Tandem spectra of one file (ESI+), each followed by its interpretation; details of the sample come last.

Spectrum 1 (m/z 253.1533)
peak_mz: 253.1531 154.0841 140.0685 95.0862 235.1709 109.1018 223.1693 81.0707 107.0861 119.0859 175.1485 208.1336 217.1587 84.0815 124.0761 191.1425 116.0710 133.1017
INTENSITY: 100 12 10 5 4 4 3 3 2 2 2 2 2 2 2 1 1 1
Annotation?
Ion C11H22N2NaO3+, likely [M+Na]+ of C11H22N2O3; structure open. This ion alone may not settle the call. Retention time: 3.6 min.
Assigned peaks: m/z 81.0707 C6H9+ | m/z 84.0815 C5H10N+ | m/z 95.0862 C7H11+ | m/z 107.0861 C8H11+ | m/z 109.1018 C8H13+ | m/z 116.0710 C5H10NO2+ | m/z 119.0859 C9H11+ | m/z 124.0761 C7H10NO+ | m/z 133.1017 C10H13+ | m/z 140.0685 C5H11NNaO2+ | m/z 154.0841 C6H13NNaO2+ (loss of C5H9NO) | m/z 253.1531 precursor

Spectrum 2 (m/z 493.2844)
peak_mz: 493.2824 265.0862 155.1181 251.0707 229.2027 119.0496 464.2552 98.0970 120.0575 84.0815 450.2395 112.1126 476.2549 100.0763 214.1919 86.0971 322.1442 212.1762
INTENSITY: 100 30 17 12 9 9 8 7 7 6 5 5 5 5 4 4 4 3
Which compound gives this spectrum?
[M+H]+ of C28H36N4O4; a weak lead is O=C1C2c3cc(ccc3OC2c2ccc(O)cc2)C2CC(O)=NCCCN1CCCCNCCCN2 or something close to it. Likely class: 2-arylbenzofuran flavonoids. Retention time: 3.6 min.
Possible structures for C28H36N4O4 [M+H]+ (probability): O=C1C2c3cc(ccc3OC2c2ccc(O)cc2)C2CC(O)=NCCCN1CCCCNCCCN2, p=0.35 | O=C1CC2NCCCNCCCCN(CCCN1)C(=O)C=Cc1ccc(O)c(c1)Oc1ccc2cc1, p=0.12 | O=C1CC2NCCCNCCCCN(CCCN1)C(=O)C1c3c(cccc32)OC1c1ccc(O)cc1, p=0.11 | O=C1CC2NCCCCNCCCN(CCCN1)C(=O)C1c3cc2ccc3OC1c1ccc(O)cc1, p=0.06 | none of these, p=0.36
Assigned peaks: m/z 84.0815 C5H10N+ | m/z 86.0971 C5H12N+ | m/z 98.0970 C6H12N+ | m/z 100.0763 C5H10NO+ | m/z 112.1126 C7H14N+ | m/z 119.0496 C8H7O+ | m/z 120.0575 C8H8O+• | m/z 155.1181 C8H15N2O+ | m/z 212.1762 C11H22N3O+ | m/z 214.1919 C11H24N3O+ | m/z 229.2027 C11H25N4O+ | m/z 251.0707 C16H11O3+ | m/z 265.0862 C17H13O3+ | m/z 322.1442 C20H20NO3+ | m/z 450.2395 C26H32N3O4+ (loss of C2H5N) | m/z 464.2552 C27H34N3O4+ (loss of CH3N) | m/z 476.2549 C28H34N3O4+ (loss of NH3) | m/z 493.2824 precursor

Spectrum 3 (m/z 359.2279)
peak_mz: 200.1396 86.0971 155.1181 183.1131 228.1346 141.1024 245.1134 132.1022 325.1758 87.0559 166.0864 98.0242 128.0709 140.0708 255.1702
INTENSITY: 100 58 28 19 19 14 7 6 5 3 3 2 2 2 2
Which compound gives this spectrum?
[M+H]+ of C16H30N4O5; a weak lead is Asn-Leu-Ile, CCC(C)C(NC(=O)C(CC(C)C)NC(=O)C(N)CC(N)=O)C(=O)O or something close to it. Retention time: 3.6 min.
Assigned peaks: m/z 86.0971 C5H12N+ | m/z 132.1022 C6H14NO2+ | m/z 141.1024 C7H13N2O+ | m/z 155.1181 C8H15N2O+ | m/z 183.1131 C9H15N2O2+ | m/z 200.1396 C9H18N3O2+ | m/z 228.1346 C10H18N3O3+ | m/z 245.1134 C10H17N2O5+

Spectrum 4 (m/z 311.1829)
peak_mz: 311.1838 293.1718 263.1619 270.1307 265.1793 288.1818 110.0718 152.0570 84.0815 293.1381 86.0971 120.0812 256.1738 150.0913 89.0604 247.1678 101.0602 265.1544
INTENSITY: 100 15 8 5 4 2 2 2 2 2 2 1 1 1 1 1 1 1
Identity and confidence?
Mass differences fit H2O to 293.1718. By mass alone: 120.0812 C8H10N+, 101.0602 C5H9O2+, 89.0604 C4H9O2+, 86.0971 C5H12N+, 84.0815 C5H10N+. Retention time: 3.6 min.

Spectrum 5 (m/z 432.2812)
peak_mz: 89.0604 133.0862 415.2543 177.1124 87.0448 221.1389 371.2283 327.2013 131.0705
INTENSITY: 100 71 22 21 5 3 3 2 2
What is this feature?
Likely Nonaethylene glycol, OCCOCCOCCOCCOCCOCCOCCOCCOCCO (C18H38O10, [M+NH4]+). Likely class: Organooxygen compounds. Retention time: 3.6 min.
Possible structures for C18H38O10 [M+NH4]+ (probability): Nonaethylene glycol, OCCOCCOCCOCCOCCOCCOCCOCCOCCO, p=0.88 | none of these, p=0.12
Assigned peaks: m/z 87.0448 C4H7O2+ | m/z 89.0604 C4H9O2+ (piece *CCOCCO) | m/z 133.0862 C6H13O3+ (piece *CCOCCOCCO) | m/z 177.1124 C8H17O4+ (piece *CCOCCOCCOCCO) | m/z 415.2543 C18H39O10+ (loss of NH3)

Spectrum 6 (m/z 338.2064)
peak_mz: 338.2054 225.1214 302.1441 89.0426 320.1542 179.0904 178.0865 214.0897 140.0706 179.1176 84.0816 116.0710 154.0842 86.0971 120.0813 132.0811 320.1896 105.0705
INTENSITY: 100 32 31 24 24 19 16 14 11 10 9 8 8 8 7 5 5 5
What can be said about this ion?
By mass alone: 132.0811 C9H10N+, 120.0813 C8H10N+, 116.0710 C5H10NO2+, 105.0705 C8H9+, 86.0971 C5H12N+, 84.0816 C5H10N+. Possible markers: 120.0813 (phenylalanine immonium), 86.0971 (leucine or isoleucine immonium), 84.0816 (lysine or pipecolate immonium). Retention time: 3.6 min.

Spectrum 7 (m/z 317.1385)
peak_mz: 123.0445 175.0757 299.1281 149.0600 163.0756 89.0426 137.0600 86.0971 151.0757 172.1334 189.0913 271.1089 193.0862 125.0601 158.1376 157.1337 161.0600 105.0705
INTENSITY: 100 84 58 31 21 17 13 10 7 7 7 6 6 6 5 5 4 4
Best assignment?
Mass differences fit H2O to 299.1281. By mass alone: 125.0601 C7H9O2+, 123.0445 C7H7O2+, 86.0971 C5H12N+. Retention time: 3.6 min.

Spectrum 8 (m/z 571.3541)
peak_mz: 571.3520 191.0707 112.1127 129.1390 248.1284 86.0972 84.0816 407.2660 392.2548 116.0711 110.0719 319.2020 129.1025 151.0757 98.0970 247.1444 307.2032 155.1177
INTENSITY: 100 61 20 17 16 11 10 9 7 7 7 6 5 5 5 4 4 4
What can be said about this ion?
By mass alone: 129.1390 C7H17N2+, 129.1025 C6H13N2O+, 116.0711 C5H10NO2+, 112.1127 C7H14N+, 98.0970 C6H12N+, 86.0972 C5H12N+, 84.0816 C5H10N+. Possible markers: 86.0972 (leucine or isoleucine immonium), 84.0816 (lysine or pipecolate immonium). Retention time: 3.6 min.

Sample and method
Organism: Mus musculus
MS platform: Q Exactive
Study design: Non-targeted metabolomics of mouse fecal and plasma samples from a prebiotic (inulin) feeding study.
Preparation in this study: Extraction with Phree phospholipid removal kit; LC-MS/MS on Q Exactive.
Material: feces
Treatment: inulin prebiotic
Extract: Phree phospholipid removal kit
Dataset: Plasma and Fecal Samples
